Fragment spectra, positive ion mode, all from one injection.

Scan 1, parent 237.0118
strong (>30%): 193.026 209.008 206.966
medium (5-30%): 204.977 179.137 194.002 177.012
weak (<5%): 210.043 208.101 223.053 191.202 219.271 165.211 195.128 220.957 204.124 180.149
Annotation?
Reads as inorganic or metal-containing ion. This scan alone may not settle the call. Confidence 0.77. Retention time: 12.3 min.

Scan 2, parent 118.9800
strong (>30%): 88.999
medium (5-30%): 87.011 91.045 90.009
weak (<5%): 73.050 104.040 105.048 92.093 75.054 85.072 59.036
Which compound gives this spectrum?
Reads as inorganic or metal-containing ion. This scan alone may not settle the call. Confidence 0.78. Retention time: 12.4 min.

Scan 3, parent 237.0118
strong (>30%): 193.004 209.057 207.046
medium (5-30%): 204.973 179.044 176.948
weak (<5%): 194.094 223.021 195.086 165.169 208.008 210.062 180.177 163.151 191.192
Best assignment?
Reads as inorganic or metal-containing ion. This scan alone may not settle the call. Confidence 0.77. Retention time: 12.5 min.

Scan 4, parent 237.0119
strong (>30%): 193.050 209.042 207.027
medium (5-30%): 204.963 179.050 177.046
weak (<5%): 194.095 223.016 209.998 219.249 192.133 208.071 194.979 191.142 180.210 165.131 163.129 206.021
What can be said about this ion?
Reads as inorganic or metal-containing ion. This scan alone may not settle the call. Confidence 0.78. Retention time: 12.5 min.

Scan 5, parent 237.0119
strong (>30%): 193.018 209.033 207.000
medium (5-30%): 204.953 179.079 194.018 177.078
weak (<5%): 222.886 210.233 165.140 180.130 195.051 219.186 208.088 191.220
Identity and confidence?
Reads as inorganic or metal-containing ion. This scan alone may not settle the call. Confidence 0.78. Retention time: 12.5 min.

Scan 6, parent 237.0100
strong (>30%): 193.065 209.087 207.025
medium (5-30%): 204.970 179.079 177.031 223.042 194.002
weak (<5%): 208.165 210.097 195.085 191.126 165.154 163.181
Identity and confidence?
Reads as inorganic or metal-containing ion. This scan alone may not settle the call. Confidence 0.65. Retention time: 12.5 min.

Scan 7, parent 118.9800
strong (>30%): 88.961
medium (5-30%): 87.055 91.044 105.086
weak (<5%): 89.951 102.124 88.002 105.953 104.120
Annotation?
Reads as inorganic or metal-containing ion. This scan alone may not settle the call. Confidence 0.78. Retention time: 12.5 min.

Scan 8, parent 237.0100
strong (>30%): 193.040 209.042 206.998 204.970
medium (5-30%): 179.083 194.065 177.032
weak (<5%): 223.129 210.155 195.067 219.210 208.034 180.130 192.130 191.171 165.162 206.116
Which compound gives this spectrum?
Reads as inorganic or metal-containing ion. This scan alone may not settle the call. Confidence 0.65. Retention time: 12.5 min.

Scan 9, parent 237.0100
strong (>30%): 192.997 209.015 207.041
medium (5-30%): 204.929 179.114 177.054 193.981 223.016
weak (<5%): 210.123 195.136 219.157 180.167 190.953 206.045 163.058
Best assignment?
Reads as inorganic or metal-containing ion. This scan alone may not settle the call. Confidence 0.73. Retention time: 12.6 min.

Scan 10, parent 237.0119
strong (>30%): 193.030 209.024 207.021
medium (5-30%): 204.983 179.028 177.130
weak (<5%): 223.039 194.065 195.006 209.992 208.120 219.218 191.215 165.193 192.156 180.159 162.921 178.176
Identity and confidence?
Reads as inorganic or metal-containing ion. This scan alone may not settle the call. Confidence 0.75. Retention time: 12.6 min.

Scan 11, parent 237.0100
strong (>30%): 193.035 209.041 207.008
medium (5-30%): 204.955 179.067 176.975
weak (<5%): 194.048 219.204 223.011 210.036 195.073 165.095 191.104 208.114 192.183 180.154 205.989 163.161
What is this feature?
Reads as inorganic or metal-containing ion. This scan alone may not settle the call. Confidence 0.71. Retention time: 12.6 min.

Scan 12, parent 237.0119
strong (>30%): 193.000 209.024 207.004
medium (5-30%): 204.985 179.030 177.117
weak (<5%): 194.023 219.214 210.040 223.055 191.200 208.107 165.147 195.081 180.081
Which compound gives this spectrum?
Reads as inorganic or metal-containing ion. This scan alone may not settle the call. Confidence 0.78. Retention time: 12.6 min.

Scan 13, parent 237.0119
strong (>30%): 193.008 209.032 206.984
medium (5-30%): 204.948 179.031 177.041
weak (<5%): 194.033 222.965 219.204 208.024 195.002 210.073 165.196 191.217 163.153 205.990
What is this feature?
Reads as inorganic or metal-containing ion. This scan alone may not settle the call. Confidence 0.77. Retention time: 12.7 min.

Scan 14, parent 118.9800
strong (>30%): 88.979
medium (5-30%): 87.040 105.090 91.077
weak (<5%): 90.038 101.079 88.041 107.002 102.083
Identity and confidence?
Reads as inorganic or metal-containing ion. This scan alone may not settle the call. Confidence 0.78. Retention time: 12.7 min.

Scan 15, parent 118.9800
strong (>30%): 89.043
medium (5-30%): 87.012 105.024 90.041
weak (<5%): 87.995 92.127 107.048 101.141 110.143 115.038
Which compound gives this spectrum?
Reads as inorganic or metal-containing ion. This scan alone may not settle the call. Confidence 0.78. Retention time: 12.7 min.

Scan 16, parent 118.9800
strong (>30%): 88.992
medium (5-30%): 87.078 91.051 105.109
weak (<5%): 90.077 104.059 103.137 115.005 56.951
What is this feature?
Reads as inorganic or metal-containing ion. This scan alone may not settle the call. Confidence 0.78. Retention time: 12.7 min.

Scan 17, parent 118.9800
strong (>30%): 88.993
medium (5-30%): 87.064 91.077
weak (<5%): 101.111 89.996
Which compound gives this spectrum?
Reads as inorganic or metal-containing ion. This scan alone may not settle the call. Confidence 0.78. Retention time: 12.8 min.

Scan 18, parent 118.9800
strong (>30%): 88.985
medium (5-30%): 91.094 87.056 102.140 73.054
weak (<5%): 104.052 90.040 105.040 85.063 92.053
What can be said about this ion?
Reads as inorganic or metal-containing ion. This scan alone may not settle the call. Confidence 0.78. Retention time: 12.8 min.

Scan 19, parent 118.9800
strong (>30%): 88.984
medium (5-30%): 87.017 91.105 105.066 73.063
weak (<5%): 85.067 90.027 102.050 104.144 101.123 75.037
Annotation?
Reads as inorganic or metal-containing ion. This scan alone may not settle the call. Confidence 0.78. Retention time: 12.8 min.

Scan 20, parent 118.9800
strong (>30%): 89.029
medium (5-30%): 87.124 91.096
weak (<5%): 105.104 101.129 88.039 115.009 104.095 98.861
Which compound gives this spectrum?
Reads as inorganic or metal-containing ion. This scan alone may not settle the call. Confidence 0.78. Retention time: 12.8 min.

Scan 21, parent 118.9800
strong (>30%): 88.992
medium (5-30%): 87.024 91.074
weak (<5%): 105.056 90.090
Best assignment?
Reads as inorganic or metal-containing ion. This scan alone may not settle the call. Confidence 0.78. Retention time: 12.8 min.

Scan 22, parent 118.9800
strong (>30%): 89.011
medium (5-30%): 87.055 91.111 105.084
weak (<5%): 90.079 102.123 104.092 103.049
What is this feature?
Reads as inorganic or metal-containing ion. This scan alone may not settle the call. Confidence 0.78. Retention time: 12.9 min.

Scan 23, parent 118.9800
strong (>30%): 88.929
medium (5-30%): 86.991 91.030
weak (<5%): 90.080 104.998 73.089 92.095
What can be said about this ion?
Reads as inorganic or metal-containing ion. This scan alone may not settle the call. Confidence 0.78. Retention time: 12.9 min.

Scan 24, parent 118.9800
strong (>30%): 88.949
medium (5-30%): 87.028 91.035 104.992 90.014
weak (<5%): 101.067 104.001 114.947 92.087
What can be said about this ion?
Reads as inorganic or metal-containing ion. This scan alone may not settle the call. Confidence 0.78. Retention time: 12.9 min.

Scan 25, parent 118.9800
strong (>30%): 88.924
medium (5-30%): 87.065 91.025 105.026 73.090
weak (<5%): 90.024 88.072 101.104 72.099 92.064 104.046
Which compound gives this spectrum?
Reads as inorganic or metal-containing ion. This scan alone may not settle the call. Confidence 0.78. Retention time: 13.0 min.

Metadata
Sample origin: Homo sapiens
MS platform: LTQ Orbitrap Velos (Thermo Scientific)
Study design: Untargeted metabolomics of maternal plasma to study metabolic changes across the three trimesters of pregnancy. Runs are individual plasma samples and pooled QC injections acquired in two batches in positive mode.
Material: maternal plasma
Study: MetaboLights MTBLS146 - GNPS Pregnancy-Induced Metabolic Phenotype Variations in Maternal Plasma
